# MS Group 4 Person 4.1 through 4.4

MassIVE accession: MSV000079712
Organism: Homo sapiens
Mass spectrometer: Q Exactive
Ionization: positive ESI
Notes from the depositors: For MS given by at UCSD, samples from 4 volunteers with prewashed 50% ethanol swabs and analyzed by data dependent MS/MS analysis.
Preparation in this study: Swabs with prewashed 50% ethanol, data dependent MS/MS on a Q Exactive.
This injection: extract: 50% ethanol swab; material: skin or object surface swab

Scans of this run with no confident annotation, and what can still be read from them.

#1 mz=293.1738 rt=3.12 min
Large [above 25% of base peak]:
121.0649 [C8H9O+]
Medium [5-25%]:
81.0704 [C6H9+] / 93.0703 [C7H9+] / 95.0859 [C7H11+] / 99.0444 [C5H7O2+] / 107.0858 [C8H11+] / 125.0597 [C7H9O2+] / 125.0961 [C8H13O+] / 149.0960 [C10H13O+] / 209.1170 [C12H17O3+] / 257.1530 [C17H21O2+] / 275.1635 [C17H23O3+] / 277.1523 / 293.1725 [precursor]
C17H25O4+; most likely C17H24O4 as [M+H]+. No structure assigned.

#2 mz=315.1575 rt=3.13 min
Large [above 25% of base peak]:
106.0865 / 211.0751 [C14H11O2+] / 225.0907 [C15H13O2+] / 279.1373 [C19H19O2+] / 280.1459 [C19H20O2+•]
Medium [5-25%]:
81.0704 [C6H9+] / 88.0770 / 107.0494 [C7H7O+] / 109.0650 [C7H9O+] / 111.0443 [C6H7O2+] / 125.0961 [C8H13O+] / 189.1119 [C9H17O4+] / 237.0906 [C16H13O2+] / 298.2009
Ion formula probably C19H23O4+. A better scan would help confirm this.
Structure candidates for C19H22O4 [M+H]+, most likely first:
0.16 Oc1ccc2cc1Oc1ccc(cc1)CCC(O)CC(O)CC2
0.03 Oc1ccc2cc1Oc1ccc(cc1)CCCCC(O)C(O)C2 (in silico)
0.81 something else

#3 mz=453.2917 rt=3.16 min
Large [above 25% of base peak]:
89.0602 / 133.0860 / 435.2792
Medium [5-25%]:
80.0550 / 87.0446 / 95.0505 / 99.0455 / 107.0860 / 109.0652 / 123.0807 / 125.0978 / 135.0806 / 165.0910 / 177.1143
Low-mass fragments fit 135.0806 C9H11O+, 133.0860 C6H13O3+, 123.0807 C8H11O+, 109.0652 C7H9O+, 107.0860 C8H11+, 89.0602 C4H9O2+, 87.0446 C4H7O2+. No formula scored well. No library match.

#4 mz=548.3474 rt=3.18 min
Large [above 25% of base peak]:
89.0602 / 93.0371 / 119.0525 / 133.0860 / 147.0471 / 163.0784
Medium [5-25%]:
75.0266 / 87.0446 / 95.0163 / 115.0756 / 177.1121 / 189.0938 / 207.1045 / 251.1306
Low-mass fragments fit 133.0860 C6H13O3+, 115.0756 C6H11O2+, 89.0602 C4H9O2+, 87.0446 C4H7O2+. No formula scored well. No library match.

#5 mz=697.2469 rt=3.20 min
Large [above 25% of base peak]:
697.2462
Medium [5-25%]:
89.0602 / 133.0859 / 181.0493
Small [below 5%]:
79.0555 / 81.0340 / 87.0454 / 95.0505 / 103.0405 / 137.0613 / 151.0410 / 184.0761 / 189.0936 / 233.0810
Low-mass fragments fit 133.0859 C6H13O3+, 89.0602 C4H9O2+, 81.0340 C5H5O+. No formula scored well. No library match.

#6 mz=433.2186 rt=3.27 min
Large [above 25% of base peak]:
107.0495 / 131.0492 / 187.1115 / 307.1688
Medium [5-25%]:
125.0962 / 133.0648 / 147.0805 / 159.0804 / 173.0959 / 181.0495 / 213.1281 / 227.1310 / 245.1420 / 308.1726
Low-mass fragments fit 125.0962 C8H13O+, 107.0495 C7H7O+. Ranked ion formulas (unconfirmed): C20H37N2O4S2+ (92% of fragment height). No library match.

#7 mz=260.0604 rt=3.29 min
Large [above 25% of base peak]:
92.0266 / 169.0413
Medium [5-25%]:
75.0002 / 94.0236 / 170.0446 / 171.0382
Ranked ion formulas (unconfirmed): C12H16Cl2NO+ (64% of fragment height). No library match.

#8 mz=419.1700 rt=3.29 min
Large [above 25% of base peak]:
167.0702 [C9H11O3+] / 205.0858 [C12H13O3+] / 217.0858 [C13H13O3+] / 315.0859 [C17H15O6+] / 330.1094 [C18H18O6+•] / 331.1131
Medium [5-25%]:
107.0495 [C7H7O+] / 159.0804 [C11H11O+] / 173.0596 [C11H9O2+] / 247.0963 [C14H15O4+] / 316.0895 / 343.1171 [C19H19O6+] / 351.1223 [C21H19O5+] / 383.1486 [C22H23O6+]
Likely syringaresinol, COc1cc(C2OCC3C(c4cc(OC)c(O)c(OC)c4)OCC23)cc(OC)c1O or a close isomer (C22H26O8, [M+H]+).
Structure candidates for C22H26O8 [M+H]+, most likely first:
0.33 syringaresinol, COc1cc(C2OCC3C(c4cc(OC)c(O)c(OC)c4)OCC23)cc(OC)c1O
0.67 something else

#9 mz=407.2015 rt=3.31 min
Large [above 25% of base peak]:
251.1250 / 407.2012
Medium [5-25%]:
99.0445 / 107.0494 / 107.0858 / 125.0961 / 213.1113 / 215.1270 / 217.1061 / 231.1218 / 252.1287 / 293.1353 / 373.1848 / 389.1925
Losses from the precursor: H2O to 389.1925. Low-mass fragments fit 125.0961 C8H13O+, 107.0858 C8H11+, 107.0494 C7H7O+, 99.0445 C5H7O2+. No formula scored well. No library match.

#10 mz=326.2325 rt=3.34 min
Large [above 25% of base peak]:
76.0399 [C2H6NO2+] / 81.0704 [C6H9+] / 93.0703 [C7H9+] / 95.0859 [C7H11+] / 107.0858 [C8H11+] / 109.1014 [C8H13+] / 119.0856 [C9H11+] / 121.1013 [C9H13+] / 125.0962 [C8H13O+] / 135.1168 [C10H15+] / 145.1012 [C11H13+] / 147.1167 [C11H15+] / 215.1793 [C16H23+] / 233.1897 [C16H25O+]
A weak lead: FA 16:2;O amide of glycine, C18H31NO4, [M+H]+.

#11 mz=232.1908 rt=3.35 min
Large [above 25% of base peak]:
88.0762 [C4H10NO+] / 106.0865 [C4H12NO2+ from *N(CCO)CCO] / 171.1378 [C10H19O2+]
Medium [5-25%]:
107.0898 / 232.1904 [precursor]
Small [below 5%]:
89.0793 / 172.1410 / 214.1798 [C12H24NO2+]
Likely N,N-bis(2-hydroxyethyl)octanamide, CCCCCCCC(=O)N(CCO)CCO (C12H25NO3, [M+H]+).
Structure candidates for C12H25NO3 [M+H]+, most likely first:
0.78 N,N-bis(2-hydroxyethyl)octanamide, CCCCCCCC(=O)N(CCO)CCO
0.22 something else

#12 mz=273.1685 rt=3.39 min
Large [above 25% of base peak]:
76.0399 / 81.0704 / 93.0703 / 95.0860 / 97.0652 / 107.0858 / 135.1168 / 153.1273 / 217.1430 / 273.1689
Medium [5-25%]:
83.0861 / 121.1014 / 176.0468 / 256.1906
Low-mass fragments fit 135.1168 C10H15+, 121.1014 C9H13+, 107.0858 C8H11+, 97.0652 C6H9O+, 95.0860 C7H11+, 93.0703 C7H9+, 83.0861 C6H11+, 81.0704 C6H9+. No formula scored well. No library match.

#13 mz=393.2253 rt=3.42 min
Large [above 25% of base peak]:
393.2256 [precursor]
Medium [5-25%]:
93.0703 [C7H9+] / 95.0496 [C6H7O+] / 95.0859 [C7H11+] / 99.0444 [C5H7O2+] / 107.0858 [C8H11+] / 109.0651 [C7H9O+] / 109.1015 [C8H13+] / 123.0806 [C8H11O+] / 125.0961 [C8H13O+] / 135.0804 [C9H11O+] / 149.0232 [C8H5O3+] / 150.0268 / 209.1168 [C12H17O3+]
Ion formula probably C22H33O6+. This spectrum alone may not be enough to confirm it.

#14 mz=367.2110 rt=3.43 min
Large [above 25% of base peak]:
99.0445 [C5H7O2+] / 367.2099 [precursor]
Medium [5-25%]:
81.0704 [C6H9+] / 93.0703 [C7H9+] / 95.0496 [C6H7O+] / 95.0860 [C7H11+] / 107.0859 [C8H11+] / 109.0651 [C7H9O+] / 121.1027 / 123.0820 / 125.0977 / 137.0961 [C9H13O+] / 165.0905 [C10H13O2+] / 183.1377 [C11H19O2+]
C20H31O6+; most likely C20H30O6 as [M+H]+. No structure assigned. A better scan would help confirm this.

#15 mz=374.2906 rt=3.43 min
Large [above 25% of base peak]:
107.0858 [C8H11+] / 125.0962 [C8H13O+] / 155.1066 [C9H15O2+] / 193.1586 [C13H21O+] / 211.1690 [C13H23O2+] / 275.2001 [C18H27O2+] / 293.2107 [C18H29O3+] / 311.2213 [C18H31O4+] / 312.2248
Medium [5-25%]:
99.0444 [C5H7O2+] / 127.1118 [C8H15O+] / 169.1221 [C10H17O2+] / 294.2140 / 374.2902 [precursor]
Ion formula probably C20H40NO5+. A better scan would help confirm this.

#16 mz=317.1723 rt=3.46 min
Large [above 25% of base peak]:
317.1720 [precursor]
Medium [5-25%]:
81.0704 [C6H9+] / 93.0704 [C7H9+] / 95.0860 [C7H11+] / 99.0456 / 107.0870 / 109.1017 [C8H13+] / 119.0856 [C9H11+] / 123.0806 [C8H11O+] / 149.0961 [C10H13O+]
Small [below 5%]:
97.0653 [C6H9O+] / 109.0651 [C7H9O+] / 127.1134 / 165.0545 [C9H9O3+]
C17H26NaO4+; most likely C17H26O4 as [M+Na]+. No structure assigned.

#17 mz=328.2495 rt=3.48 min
Large [above 25% of base peak]:
76.0399 [C2H6NO2+] / 81.0704 [C6H9+] / 95.0860 [C7H11+] / 185.0920 / 209.1171 / 295.1899
Medium [5-25%]:
93.0704 [C7H9+] / 107.0859 [C8H11+] / 109.1015 [C8H13+] / 121.1013 [C9H13+] / 123.0807 [C8H11O+] / 123.1169 [C9H15+] / 125.0597 [C7H9O2+] / 310.2375 [C18H32NO3+]
Ion formula probably C18H34NO4+.

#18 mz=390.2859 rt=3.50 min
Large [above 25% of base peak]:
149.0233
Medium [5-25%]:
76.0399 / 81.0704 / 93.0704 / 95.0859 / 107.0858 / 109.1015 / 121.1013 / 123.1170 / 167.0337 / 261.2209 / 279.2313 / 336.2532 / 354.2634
Low-mass fragments fit 123.1170 C9H15+, 121.1013 C9H13+, 109.1015 C8H13+, 107.0858 C8H11+, 95.0859 C7H11+, 93.0704 C7H9+, 81.0704 C6H9+, 76.0399 C2H6NO2+. No formula scored well. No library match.

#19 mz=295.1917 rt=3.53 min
Large [above 25% of base peak]:
81.0704 [C6H9+] / 95.0860 [C7H11+] / 99.0444 [C5H7O2+] / 99.0808 [C6H11O+] / 102.0916 / 121.0398 / 123.1169 [C9H15+] / 125.0598 [C7H9O2+] / 127.1118 [C8H15O+] / 202.1072 / 209.1170 [C12H17O3+] / 237.0907 / 277.1581 / 279.1422
C17H27O4+; most likely C17H26O4 as [M+H]+. No structure assigned.

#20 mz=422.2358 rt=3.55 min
Large [above 25% of base peak]:
83.0861 [C6H11+] / 111.0807 [C7H11O+] / 123.0419 / 125.0962 [C8H13O+] / 143.0713 [C7H11O3+] / 175.0966 [C8H15O4+] / 189.1120 [C9H17O4+] / 213.1119 [C11H17O4+] / 217.1068 [C10H17O5+] / 227.1275 [C12H19O4+] / 231.1222 [C11H19O5+] / 245.1380 [C12H21O5+] / 387.2012 [C19H31O8+]
Medium [5-25%]:
139.0752 [C8H11O2+]
Ion formula probably C19H36NO9+.

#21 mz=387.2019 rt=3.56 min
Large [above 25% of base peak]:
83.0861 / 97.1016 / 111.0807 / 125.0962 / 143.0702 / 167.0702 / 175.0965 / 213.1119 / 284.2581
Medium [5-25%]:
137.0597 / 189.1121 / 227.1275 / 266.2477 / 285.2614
Low-mass fragments fit 125.0962 C8H13O+, 111.0807 C7H11O+, 97.1016 C7H13+, 83.0861 C6H11+. No formula scored well. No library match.

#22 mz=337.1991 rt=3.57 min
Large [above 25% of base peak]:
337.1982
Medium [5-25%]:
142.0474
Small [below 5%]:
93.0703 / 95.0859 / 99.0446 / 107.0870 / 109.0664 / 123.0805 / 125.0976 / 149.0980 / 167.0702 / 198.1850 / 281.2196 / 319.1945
Low-mass fragments fit 123.0805 C8H11O+, 99.0446 C5H7O2+, 95.0859 C7H11+, 93.0703 C7H9+. No formula scored well. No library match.

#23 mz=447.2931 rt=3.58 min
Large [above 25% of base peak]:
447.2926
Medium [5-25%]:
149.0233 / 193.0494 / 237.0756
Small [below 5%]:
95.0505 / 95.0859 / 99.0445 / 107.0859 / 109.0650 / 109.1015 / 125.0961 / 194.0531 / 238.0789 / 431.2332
Composition C21H44NaO8+; not identified further. Another ion of the same compound would help confirm this.

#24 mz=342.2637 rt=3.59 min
Large [above 25% of base peak]:
81.0705 [C6H9+] / 123.1170 [C9H15+] / 342.2637 [precursor]
Medium [5-25%]:
93.0704 [C7H9+] / 95.0860 [C7H11+] / 99.0445 [C5H7O2+] / 105.0702 [C8H9+] / 107.0858 [C8H11+] / 109.1015 [C8H13+] / 119.0857 [C9H11+] / 133.1013 [C10H13+] / 145.1012 [C11H13+] / 181.0495 / 282.1964
Ion formula probably C19H36NO4+.

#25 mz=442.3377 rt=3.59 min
Large [above 25% of base peak]:
117.0913 [C6H13O2+] / 175.1329 [C9H19O3+]
Medium [5-25%]:
95.0860 [C7H11+] / 99.0444 [C5H7O2+] / 107.0859 [C8H11+] / 109.0650 [C7H9O+] / 115.0757 [C6H11O2+] / 118.0946 / 119.0859 [C9H11+] / 123.0808 [C8H11O+] / 125.0962 [C8H13O+] / 165.0910 [C10H13O2+] / 233.1745 [C12H25O4+] / 425.3110 [C21H45O8+]
Likely PPG (7), CC(O)COC(C)COC(C)COC(C)COC(C)COC(C)COC(C)CO or a close isomer (C21H44O8, [M+NH4]+).
Structure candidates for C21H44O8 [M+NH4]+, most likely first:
0.44 PPG (7), CC(O)COC(C)COC(C)COC(C)COC(C)COC(C)COC(C)CO
0.10 OCCCOCCCOCCCOCCCOCCCOCCCOCCCO
0.07 CC(O)COCC(C)OCC(C)OCC(C)OCC(C)OCC(C)OCC(C)O
0.39 something else

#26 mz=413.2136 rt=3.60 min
Large [above 25% of base peak]:
413.2142 [precursor]
Medium [5-25%]:
93.0703 [C7H9+] / 95.0496 [C6H7O+] / 95.0860 [C7H11+] / 99.0445 [C5H7O2+] / 107.0858 [C8H11+] / 109.0650 [C7H9O+] / 123.0807 [C8H11O+] / 125.0962 [C8H13O+] / 135.0805 [C9H11O+] / 153.0911 [C9H13O2+] / 183.1017 [C10H15O3+] / 351.2164
Small [below 5%]:
149.0981
Ion formula probably C19H34NaO8+. Another ion of the same compound would help confirm this.

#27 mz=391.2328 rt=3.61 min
Large [above 25% of base peak]:
83.0861 [C6H11+] / 125.0962 [C8H13O+] / 149.0233 [C8H5O3+] / 373.2221 [C19H33O7+]
Medium [5-25%]:
97.1016 [C7H13+] / 107.0858 [C8H11+] / 111.0807 [C7H11O+] / 175.0965 [C8H15O4+] / 189.1120 [C9H17O4+] / 227.1272 [C12H19O4+] / 231.1219 / 245.1377 [C12H21O5+] / 271.1899 [C15H27O4+] / 355.2118 [C19H31O6+]
Ion formula probably C19H35O8+.

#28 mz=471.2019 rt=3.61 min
Large [above 25% of base peak]:
309.1481 [C20H21O3+] / 310.1514
Medium [5-25%]:
107.0494 [C7H7O+] / 133.0647 [C9H9O+] / 137.0597 [C8H9O2+] / 147.0803 [C10H11O+] / 161.0596 [C10H9O2+] / 162.0674 [C10H10O2+•] / 185.0959 [C13H13O+] / 229.0857 [C14H13O3+] / 235.0752 [C16H11O2+] / 255.1014 [C16H15O3+] / 267.1009 [C17H15O3+] / 277.1223 [C19H17O2+]
Ion formula probably C26H31O8+.

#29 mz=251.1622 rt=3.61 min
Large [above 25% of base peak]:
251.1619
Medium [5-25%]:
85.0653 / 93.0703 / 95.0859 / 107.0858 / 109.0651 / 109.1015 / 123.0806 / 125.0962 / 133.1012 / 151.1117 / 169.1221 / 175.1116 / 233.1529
Losses from the precursor: H2O to 233.1529. Low-mass fragments fit 133.1012 C10H13+, 125.0962 C8H13O+, 109.1015 C8H13+, 95.0859 C7H11+, 85.0653 C5H9O+. No formula scored well. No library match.
